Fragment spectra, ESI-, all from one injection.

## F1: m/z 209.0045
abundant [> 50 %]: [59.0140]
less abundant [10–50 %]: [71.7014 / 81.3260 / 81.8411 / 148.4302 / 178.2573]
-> Probably not a sample metabolite as such: salt cluster ion, C5H7O6Na2-. A better scan would help confirm this. (p = 0.94). Retention 9.4 min. CE 77.

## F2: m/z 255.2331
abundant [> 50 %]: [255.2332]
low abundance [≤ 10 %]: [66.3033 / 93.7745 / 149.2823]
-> The ion is C16H31O2-. A better scan would help confirm this. Retention 9.4 min. CE 77.

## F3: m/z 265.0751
abundant [> 50 %]: [59.0139 [C2H3O2-]]
low abundance [≤ 10 %]: [52.7961 / 193.8130 / 251.9237]
-> Tentative composition C10H17O6S-. (p = 0.72). Retention 9.4 min. CE 77.

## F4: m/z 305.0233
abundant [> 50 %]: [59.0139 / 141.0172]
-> Probably not a sample metabolite as such: salt cluster ion, C8H12O8Na3-. (p = 0.97). Retention 9.4 min. CE 77.

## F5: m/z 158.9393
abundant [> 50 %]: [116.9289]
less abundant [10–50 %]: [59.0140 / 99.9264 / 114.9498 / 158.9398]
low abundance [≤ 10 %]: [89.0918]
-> Likely inorganic or metal-containing ion. (p = 0.80). Retention 9.4 min. CE 77.

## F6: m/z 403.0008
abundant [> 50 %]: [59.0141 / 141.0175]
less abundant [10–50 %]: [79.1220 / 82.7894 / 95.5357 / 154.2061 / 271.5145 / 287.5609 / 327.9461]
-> Probably not a sample metabolite as such: salt cluster ion, C10H15O10Na3K-. A better scan would help confirm this. (p = 0.94). Retention 9.4 min. CE 77.

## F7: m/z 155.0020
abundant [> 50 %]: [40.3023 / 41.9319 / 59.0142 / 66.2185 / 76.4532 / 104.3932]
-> Tentative composition C3H7O5S-. A better scan would help confirm this. Some main peaks are unassigned, so the spectrum may be mixed. Retention 9.4 min. CE 77.

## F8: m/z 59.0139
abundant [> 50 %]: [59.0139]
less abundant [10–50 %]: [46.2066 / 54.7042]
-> The ion is C2H3O2-. A better scan would help confirm this. Retention 9.3 min. CE 77.

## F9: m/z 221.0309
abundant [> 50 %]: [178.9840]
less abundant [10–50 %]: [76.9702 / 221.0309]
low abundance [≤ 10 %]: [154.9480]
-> Likely inorganic or metal-containing ion. (p = 0.80). Retention 9.3 min. CE 77.

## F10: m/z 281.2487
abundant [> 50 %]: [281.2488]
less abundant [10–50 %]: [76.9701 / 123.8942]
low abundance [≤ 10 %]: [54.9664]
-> The ion is C18H33O2-. Retention 9.3 min. CE 77.

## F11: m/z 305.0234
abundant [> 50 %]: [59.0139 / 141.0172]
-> Probably not a sample metabolite as such: salt cluster ion, C8H12O8Na3-. (p = 0.97). Retention 9.4 min. CE 77.

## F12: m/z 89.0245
abundant [> 50 %]: [43.0190 [C2H3O-] / 89.0245 [C3H5O3- precursor]]
low abundance [≤ 10 %]: [44.0878 / 49.7243 / 50.2227]
-> The ion is C3H5O3-. A better scan would help confirm this. (p = 0.98). Retention 9.4 min. CE 77.

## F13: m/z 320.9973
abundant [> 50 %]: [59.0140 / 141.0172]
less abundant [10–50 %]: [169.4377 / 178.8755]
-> Probably not a sample metabolite as such: salt cluster ion, C8H12O8Na2K-. A better scan would help confirm this. (p = 0.95). Retention 9.3 min. CE 77.

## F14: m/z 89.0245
abundant [> 50 %]: [43.0189 [C2H3O-] / 89.0246 [C3H5O3- precursor]]
less abundant [10–50 %]: [46.9417 / 47.5659 / 53.7831 / 82.2156]
-> The ion is C3H5O3-. A better scan would help confirm this. (p = 0.98). Retention 9.3 min. CE 77.

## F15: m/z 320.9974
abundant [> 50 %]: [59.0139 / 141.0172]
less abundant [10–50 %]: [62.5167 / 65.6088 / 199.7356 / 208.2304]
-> Probably not a sample metabolite as such: salt cluster ion, C6H12O10PNa2-. (p = 0.96). Retention 9.4 min. CE 77.

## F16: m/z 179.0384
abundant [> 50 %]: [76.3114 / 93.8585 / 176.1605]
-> Tentative composition C6H11O4S-. A better scan would help confirm this. Some main peaks are unassigned, so the spectrum may be mixed. Retention 9.4 min. CE 77.

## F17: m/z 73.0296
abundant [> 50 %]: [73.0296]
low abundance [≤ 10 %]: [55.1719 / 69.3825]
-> Tentative composition C3H5O2-. A better scan would help confirm this. Retention 9.4 min. CE 77.

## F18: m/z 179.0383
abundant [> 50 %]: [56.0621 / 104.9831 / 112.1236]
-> Tentative composition C6H11O4S-. A better scan would help confirm this. Retention 9.3 min. CE 77.

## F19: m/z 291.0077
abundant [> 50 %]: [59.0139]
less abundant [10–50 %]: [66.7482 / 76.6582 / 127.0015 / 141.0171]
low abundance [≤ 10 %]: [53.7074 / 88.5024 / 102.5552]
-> The ion is C7H14Cl2N2O4P-. A better scan would help confirm this. Retention 9.4 min. CE 77.

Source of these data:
Source: Escherichia coli
MS platform: Thermo Orbitrap Exploris 240
Preparation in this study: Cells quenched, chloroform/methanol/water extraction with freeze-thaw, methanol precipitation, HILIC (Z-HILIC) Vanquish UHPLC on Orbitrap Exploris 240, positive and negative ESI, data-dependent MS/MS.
Strain: clinical isolate
Material: bacterial cell pellet
Time: 4 h
Dose: 4x MIC
Study: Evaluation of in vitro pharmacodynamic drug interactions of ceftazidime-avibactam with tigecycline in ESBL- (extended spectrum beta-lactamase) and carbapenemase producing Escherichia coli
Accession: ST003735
